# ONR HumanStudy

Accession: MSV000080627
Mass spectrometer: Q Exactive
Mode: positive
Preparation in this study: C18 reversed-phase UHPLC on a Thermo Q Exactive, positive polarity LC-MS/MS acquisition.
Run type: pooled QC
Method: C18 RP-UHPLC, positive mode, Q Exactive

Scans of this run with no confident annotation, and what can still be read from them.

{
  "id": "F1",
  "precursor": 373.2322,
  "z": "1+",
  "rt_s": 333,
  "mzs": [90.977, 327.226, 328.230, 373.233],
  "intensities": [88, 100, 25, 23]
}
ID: Losses from the precursor: CH2O2 to 327.226. Ranked ion formulas (unconfirmed): C20H38O2PS+ (76% of fragment height). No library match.

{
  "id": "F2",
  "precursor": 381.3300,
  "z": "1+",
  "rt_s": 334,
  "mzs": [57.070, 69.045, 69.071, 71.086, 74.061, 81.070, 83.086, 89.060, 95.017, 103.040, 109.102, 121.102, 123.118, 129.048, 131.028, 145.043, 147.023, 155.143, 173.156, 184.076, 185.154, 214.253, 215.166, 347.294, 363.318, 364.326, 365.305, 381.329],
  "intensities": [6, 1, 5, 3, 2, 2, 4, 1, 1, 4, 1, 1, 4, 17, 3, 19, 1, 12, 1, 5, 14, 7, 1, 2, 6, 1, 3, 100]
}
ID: Losses from the precursor: H2O to 363.318. No formula scored well. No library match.

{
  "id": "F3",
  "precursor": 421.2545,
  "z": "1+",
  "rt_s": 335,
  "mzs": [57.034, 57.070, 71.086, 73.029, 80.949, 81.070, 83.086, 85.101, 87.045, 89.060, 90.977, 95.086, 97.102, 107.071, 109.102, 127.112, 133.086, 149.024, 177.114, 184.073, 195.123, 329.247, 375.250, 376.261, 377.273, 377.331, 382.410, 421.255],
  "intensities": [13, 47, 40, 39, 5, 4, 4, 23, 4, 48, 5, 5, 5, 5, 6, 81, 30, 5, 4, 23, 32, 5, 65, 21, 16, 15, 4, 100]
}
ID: Losses from the precursor: CH2O2 to 375.250. Ranked ion formulas (unconfirmed): C19H37N2O8+ (82% of fragment height); C24H37O6+ (87% of fragment height). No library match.

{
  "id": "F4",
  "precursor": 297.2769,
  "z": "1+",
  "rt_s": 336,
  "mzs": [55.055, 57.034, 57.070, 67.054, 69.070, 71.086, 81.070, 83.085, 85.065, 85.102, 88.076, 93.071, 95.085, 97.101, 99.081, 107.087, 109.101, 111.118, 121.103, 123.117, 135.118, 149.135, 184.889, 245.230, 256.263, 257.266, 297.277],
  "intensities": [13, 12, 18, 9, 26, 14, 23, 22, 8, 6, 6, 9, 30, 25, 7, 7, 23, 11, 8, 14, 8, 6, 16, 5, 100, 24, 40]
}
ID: Ion C19H37O2+, likely [M+H]+ of C19H36O2; structure open.
Peaks:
- m/z 297.277 C19H37O2+ (precursor)
- m/z 123.117 C9H15+
- m/z 121.103 C9H13+
- m/z 111.118 C8H15+
- m/z 109.101 C8H13+
- m/z 107.087 C8H11+
- m/z 99.081 C6H11O+
- m/z 97.101 C7H13+
- m/z 95.085 C7H11+
- m/z 93.071 C7H9+
- m/z 85.102 C6H13+
- m/z 85.065 C5H9O+
- m/z 83.085 C6H11+
- m/z 81.070 C6H9+
- m/z 71.086 C5H11+
- m/z 69.070 C5H9+
- m/z 67.054 C5H7+
- m/z 57.070 C4H9+
- m/z 57.034 C3H5O+
- m/z 55.055 C4H7+

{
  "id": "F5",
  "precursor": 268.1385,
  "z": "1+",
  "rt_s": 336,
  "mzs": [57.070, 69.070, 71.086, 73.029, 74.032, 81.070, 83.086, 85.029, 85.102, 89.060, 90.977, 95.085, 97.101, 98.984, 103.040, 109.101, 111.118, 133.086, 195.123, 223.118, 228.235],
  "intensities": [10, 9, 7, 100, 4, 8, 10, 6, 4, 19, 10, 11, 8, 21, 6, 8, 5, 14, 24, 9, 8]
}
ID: Ion formula probably C10H22NO7+.
Chance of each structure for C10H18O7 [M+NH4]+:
- 2-[2-[2-(2-formyloxyethoxy)ethoxy]ethoxy]ethyl formate, O=COCCOCCOCCOCCOC=O: 11%
- none of these: 89%
Peaks:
- m/z 223.118 C9H19O6+ (loss of CH3NO)
- m/z 195.123 C8H19O5+ (loss of C2H3NO2)
- m/z 133.086 C6H13O3+
- m/z 111.118 C8H15+
- m/z 109.101 C8H13+
- m/z 103.040 C4H7O3+
- m/z 97.101 C7H13+
- m/z 95.085 C7H11+
- m/z 89.060 C4H9O2+
- m/z 85.102 C6H13+
- m/z 85.029 C4H5O2+
- m/z 83.086 C6H11+
- m/z 81.070 C6H9+
- m/z 73.029 C3H5O2+
- m/z 71.086 C5H11+
- m/z 69.070 C5H9+
- m/z 57.070 C4H9+

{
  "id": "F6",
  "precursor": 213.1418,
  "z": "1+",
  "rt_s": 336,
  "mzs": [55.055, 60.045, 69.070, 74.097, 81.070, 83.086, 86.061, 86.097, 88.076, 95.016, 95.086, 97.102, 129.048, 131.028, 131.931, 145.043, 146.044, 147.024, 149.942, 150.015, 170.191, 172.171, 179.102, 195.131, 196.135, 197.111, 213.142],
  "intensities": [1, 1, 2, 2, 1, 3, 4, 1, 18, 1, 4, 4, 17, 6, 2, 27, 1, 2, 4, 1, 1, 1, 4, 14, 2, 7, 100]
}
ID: Losses from the precursor: H2O to 195.131. No formula scored well. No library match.

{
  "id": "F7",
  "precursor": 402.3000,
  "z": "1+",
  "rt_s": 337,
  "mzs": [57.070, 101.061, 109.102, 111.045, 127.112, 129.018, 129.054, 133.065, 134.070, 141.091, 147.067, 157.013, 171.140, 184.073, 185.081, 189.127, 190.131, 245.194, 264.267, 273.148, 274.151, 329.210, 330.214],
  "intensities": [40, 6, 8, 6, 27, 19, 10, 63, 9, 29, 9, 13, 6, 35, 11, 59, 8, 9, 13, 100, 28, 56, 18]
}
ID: No formula scored well. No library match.

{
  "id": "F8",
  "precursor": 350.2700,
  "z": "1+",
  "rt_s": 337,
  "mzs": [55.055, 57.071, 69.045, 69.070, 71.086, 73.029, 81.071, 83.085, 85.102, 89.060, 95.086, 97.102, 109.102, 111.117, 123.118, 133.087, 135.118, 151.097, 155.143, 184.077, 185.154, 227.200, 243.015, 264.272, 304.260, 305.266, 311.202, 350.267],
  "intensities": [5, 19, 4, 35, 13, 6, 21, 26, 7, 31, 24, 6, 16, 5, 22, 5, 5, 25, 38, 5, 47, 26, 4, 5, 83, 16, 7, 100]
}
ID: No formula scored well. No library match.

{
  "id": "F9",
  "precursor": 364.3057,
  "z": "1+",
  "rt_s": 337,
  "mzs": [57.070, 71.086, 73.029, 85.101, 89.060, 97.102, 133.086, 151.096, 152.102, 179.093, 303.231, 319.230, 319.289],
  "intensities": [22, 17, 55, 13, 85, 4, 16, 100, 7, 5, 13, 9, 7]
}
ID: [M+NH4]+ of C19H38O5; probably 2-[2-(2-dodecoxyethoxy)ethoxy]ethyl formate, CCCCCCCCCCCCOCCOCCOCCOC=O or a near isomer. Likely class: Carboxylic acids and derivatives.
Chance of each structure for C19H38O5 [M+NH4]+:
- 2-[2-(2-dodecoxyethoxy)ethoxy]ethyl formate, CCCCCCCCCCCCOCCOCCOCCOC=O: 70%
- none of these: 30%
Peaks:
- m/z 179.093 C7H15O5+
- m/z 151.096 C6H15O4+
- m/z 97.102 C7H13+
- m/z 85.101 C6H13+
- m/z 73.029 C3H5O2+
- m/z 71.086 C5H11+
- m/z 57.070 C4H9+

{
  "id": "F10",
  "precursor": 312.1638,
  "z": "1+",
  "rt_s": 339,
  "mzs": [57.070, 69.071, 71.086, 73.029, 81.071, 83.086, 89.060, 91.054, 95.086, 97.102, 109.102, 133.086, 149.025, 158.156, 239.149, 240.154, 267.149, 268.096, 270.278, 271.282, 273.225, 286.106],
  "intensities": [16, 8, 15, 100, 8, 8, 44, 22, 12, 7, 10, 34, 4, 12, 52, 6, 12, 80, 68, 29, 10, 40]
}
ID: No formula scored well. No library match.

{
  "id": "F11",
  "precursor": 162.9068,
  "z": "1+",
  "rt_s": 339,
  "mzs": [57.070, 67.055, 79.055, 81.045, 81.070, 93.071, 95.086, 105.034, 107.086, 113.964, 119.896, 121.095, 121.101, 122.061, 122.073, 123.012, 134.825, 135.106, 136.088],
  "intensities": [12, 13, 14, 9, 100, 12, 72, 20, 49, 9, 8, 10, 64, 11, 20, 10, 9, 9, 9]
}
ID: No formula scored well. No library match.

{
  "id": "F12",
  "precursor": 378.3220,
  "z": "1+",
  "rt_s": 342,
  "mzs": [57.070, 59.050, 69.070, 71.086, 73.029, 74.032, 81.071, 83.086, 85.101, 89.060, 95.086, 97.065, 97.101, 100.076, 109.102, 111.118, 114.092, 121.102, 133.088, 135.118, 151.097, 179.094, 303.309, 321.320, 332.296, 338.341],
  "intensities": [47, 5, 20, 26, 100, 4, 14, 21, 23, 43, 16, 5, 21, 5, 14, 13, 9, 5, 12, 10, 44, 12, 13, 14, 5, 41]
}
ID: Ion C20H44NO5+, likely [M+NH4]+ of C20H40O5; structure open.
Chance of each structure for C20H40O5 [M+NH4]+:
- CCCCCCCCCCCCCOCCOCCOCCOC=O (in silico): 17%
- none of these: 83%
Peaks:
- m/z 151.097 C6H15O4+
- m/z 135.118 C10H15+
- m/z 121.102 C9H13+
- m/z 111.118 C8H15+
- m/z 109.102 C8H13+
- m/z 97.101 C7H13+
- m/z 97.065 C6H9O+
- m/z 95.086 C7H11+
- m/z 85.101 C6H13+
- m/z 83.086 C6H11+
- m/z 81.071 C6H9+
- m/z 73.029 C3H5O2+
- m/z 71.086 C5H11+
- m/z 69.070 C5H9+
- m/z 59.050 C3H7O+
- m/z 57.070 C4H9+

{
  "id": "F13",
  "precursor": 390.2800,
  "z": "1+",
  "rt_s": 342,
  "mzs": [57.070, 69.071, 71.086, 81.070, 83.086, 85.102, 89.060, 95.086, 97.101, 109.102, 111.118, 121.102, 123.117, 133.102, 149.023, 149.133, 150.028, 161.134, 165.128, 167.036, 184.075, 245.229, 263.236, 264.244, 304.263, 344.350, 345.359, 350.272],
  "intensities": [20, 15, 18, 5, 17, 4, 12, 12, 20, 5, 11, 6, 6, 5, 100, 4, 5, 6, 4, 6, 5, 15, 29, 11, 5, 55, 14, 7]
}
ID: No formula scored well. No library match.

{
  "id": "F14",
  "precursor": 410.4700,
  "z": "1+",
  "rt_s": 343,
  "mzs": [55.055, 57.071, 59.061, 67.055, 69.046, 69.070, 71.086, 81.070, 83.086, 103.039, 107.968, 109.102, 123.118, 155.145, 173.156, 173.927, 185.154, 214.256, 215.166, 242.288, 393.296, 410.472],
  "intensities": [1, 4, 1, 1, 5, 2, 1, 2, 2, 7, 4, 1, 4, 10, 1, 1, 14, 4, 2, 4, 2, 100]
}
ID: No formula scored well. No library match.

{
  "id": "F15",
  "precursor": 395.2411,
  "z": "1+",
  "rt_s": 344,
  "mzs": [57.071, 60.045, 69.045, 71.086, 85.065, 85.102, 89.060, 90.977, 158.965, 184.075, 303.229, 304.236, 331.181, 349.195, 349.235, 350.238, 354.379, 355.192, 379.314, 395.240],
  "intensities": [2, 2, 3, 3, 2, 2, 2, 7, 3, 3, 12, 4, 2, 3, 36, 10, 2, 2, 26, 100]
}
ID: Ion formula probably C20H36NaO6+.
Peaks:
- m/z 395.240 C20H36NaO6+ (precursor)
- m/z 349.235 C19H34NaO4+ (loss of CH2O2)
- m/z 89.060 C4H9O2+
- m/z 85.102 C6H13+
- m/z 85.065 C5H9O+
- m/z 71.086 C5H11+
- m/z 57.071 C4H9+

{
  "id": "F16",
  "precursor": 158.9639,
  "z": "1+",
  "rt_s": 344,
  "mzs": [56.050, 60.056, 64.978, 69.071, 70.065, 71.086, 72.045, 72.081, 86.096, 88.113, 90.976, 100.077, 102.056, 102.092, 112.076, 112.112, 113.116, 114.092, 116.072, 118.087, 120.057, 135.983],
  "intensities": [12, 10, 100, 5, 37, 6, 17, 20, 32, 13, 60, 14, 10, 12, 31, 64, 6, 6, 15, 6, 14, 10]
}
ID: No formula scored well. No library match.

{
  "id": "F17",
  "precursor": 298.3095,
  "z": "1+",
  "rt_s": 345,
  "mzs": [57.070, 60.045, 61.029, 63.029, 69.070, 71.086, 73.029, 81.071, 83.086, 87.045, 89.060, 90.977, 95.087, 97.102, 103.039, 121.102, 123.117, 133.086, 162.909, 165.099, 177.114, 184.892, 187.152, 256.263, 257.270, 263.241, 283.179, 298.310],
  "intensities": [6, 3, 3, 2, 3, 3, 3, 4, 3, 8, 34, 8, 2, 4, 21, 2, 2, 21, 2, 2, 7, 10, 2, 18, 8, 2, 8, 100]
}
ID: Losses from the precursor: C3H6 to 256.263. No formula scored well. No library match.

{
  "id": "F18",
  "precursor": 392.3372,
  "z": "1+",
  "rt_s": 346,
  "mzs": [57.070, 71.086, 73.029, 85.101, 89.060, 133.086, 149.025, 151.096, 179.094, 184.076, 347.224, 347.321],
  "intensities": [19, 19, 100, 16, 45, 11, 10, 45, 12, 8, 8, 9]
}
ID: Ion C21H46NO5+, likely [M+NH4]+ of C21H42O5; structure open.
Chance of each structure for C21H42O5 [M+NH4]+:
- CCCCCCCCCCCCCCOCCOCCOCCOC=O (in silico): 19%
- none of these: 81%
Peaks:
- m/z 151.096 C6H15O4+
- m/z 85.101 C6H13+
- m/z 73.029 C3H5O2+
- m/z 71.086 C5H11+
- m/z 57.070 C4H9+

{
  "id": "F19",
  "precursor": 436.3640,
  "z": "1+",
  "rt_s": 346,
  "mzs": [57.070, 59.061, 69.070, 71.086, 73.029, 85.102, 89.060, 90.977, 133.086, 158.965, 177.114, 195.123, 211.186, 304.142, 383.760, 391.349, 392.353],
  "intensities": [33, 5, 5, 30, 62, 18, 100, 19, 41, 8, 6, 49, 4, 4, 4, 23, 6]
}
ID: Ion C23H50NO6+, likely [M+NH4]+ of C23H46O6; structure open. Likely class: Carboxylic acids and derivatives.
Chance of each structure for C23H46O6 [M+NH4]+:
- CCCCCCCCCCCCCCOCCOCCOCCOCCOC=O (in silico): 21%
- none of these: 79%
Peaks:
- m/z 195.123 C8H19O5+
- m/z 85.102 C6H13+
- m/z 73.029 C3H5O2+
- m/z 71.086 C5H11+
- m/z 69.070 C5H9+
- m/z 57.070 C4H9+
